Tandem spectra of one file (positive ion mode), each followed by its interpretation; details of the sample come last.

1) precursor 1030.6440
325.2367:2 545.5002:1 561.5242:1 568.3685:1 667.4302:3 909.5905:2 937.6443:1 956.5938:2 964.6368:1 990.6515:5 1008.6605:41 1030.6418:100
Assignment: Ion formula probably C51H89N7NaO13+. Another ion of the same compound would help confirm this. Retention time: 9.4 min.

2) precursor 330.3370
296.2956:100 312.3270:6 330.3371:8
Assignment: Ion formula C20H44NO2+; adduct and structure open. (p = 0.98). Retention time: 7.4 min.

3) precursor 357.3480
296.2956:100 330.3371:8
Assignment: Ion formula C21H45N2O2+; adduct and structure open. (p = 0.99). Retention time: 7.4 min.

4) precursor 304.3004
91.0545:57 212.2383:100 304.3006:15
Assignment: Benzododecinium, CCCCCCCCCCCC[N+](C)(C)Cc1ccccc1 or a close isomer (C21H38N, [M]+). Likely class: Benzene and substituted derivatives. (p = 0.97). Retention time: 7.1 min.
Structure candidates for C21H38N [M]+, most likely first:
  Benzododecinium, CCCCCCCCCCCC[N+](C)(C)Cc1ccccc1 97%
  something else 3%

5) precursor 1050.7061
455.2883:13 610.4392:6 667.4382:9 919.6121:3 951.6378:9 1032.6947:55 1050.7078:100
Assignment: Main product ions: 1032.6947 C54H94N7O12+, 951.6378 C49H87N6O12+. Ion formula probably C54H96N7O13+. (p = 0.69). Retention time: 8.9 min.
Structure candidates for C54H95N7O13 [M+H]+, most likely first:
  CCCCCCCCCCCCCCCC1CC(O)=NC(CCC(=O)O)C(O)=NC(CC(C)C)C(O)=NC(CC(C)C)C(O)=NC(C)C(O)=NC(CC(=O)O)C(O)=NC(CC(C)C)C(O)=NC(CC(C)C)C(=O)O1 39%
  pumilacidin A, CCC(C)C1N=C(O)C(CC(C)C)N=C(O)C(CC(=O)O)N=C(O)C(CC(C)C)N=C(O)C(CC(C)C)N=C(O)C(CC(C)C)N=C(O)C(CCC(=O)O)N=C(O)CC(CCCCCCCCCC(C)C)OC1=O 4%
  Surfactin D, CC(C)CCCCCCCCCCC1CC(=O)NC(CCC(=O)O)C(=O)NC(CC(C)C)C(=O)NC(CC(C)C)C(=O)NC(C(C)C)C(=O)NC(CC(=O)O)C(=O)NC(CC(C)C)C(=O)NC(CC(C)C)C(=O)O1 4%
  Daitocidin B1, CCCCCCCCCCCCC1CC(O)=NC(CCC(=O)O)C(O)=NC(CC(C)C)C(O)=NC(CC(C)C)C(O)=NC(CC(C)C)C(O)=NC(CC(=O)O)C(O)=NC(CC(C)C)C(O)=NC(C(C)CC)C(=O)O1 3%
  CC(C)CCCCCCCCCCC1CC(O)=NC(CCC(=O)O)C(O)=NC(CC(C)C)C(O)=NC(CC(C)C)C(O)=NC(CC(C)C)C(O)=NC(CC(=O)O)C(O)=NC(CC(C)C)C(O)=NC(C(C)C)C(=O)O1 3%
  something else 47%

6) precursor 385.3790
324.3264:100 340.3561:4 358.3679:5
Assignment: Fragment formulas: 358.3679 C22H48NO2+, 340.3561 C22H46NO+, 324.3264 C21H42NO+. Ion formula C23H49N2O2+; adduct and structure open. (p = 0.98). Retention time: 8.2 min.

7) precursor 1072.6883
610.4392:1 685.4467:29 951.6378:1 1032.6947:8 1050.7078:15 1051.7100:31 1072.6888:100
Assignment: Ion formula C54H95N7NaO13+; adduct and structure open. Another ion of the same compound would help confirm this. Retention time: 8.9 min.

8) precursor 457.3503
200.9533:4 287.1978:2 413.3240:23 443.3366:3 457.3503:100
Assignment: Likely formula C24H50O6 ([M+Na]+, ion C24H50NaO6+). (p = 0.71). Retention time: 9.3 min.
Structure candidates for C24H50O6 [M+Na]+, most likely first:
  CCCCCCCCCCCCCCOCCOCCOCCOCCOCCO 45%
  CCCCCCCCCCCCOCC(C)OCC(C)OCCOCCOCCO 4%
  something else 51%

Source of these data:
Sample origin: Bacillus
Acquired on: Waters Vion IMS QTof
Study design: Fermentation broths of 20 Bacillus strains were tested for antibacterial activity against a highly lethal Vibrio strain. Strains fall into two phylogenetic groups (B1 and B2), with B2 showing stronger inhibition. Metabolomics with PCA and OPLS-DA was used to find biomarkers of the active group.
Run details: strain: Bacillus phylogenetic group B1; extract: ethyl acetate; material: fermentation broth supernatant; chromatography: Reversed phase; ACQUITY UPLC BEH C18 (50 x 2.1mm,1.7um)
Data set: Metabolomics and Molecular Networking-Guided Screening of Bacillus-Derived Bioactive Compounds Against a Highly Lethal Vibrio Species
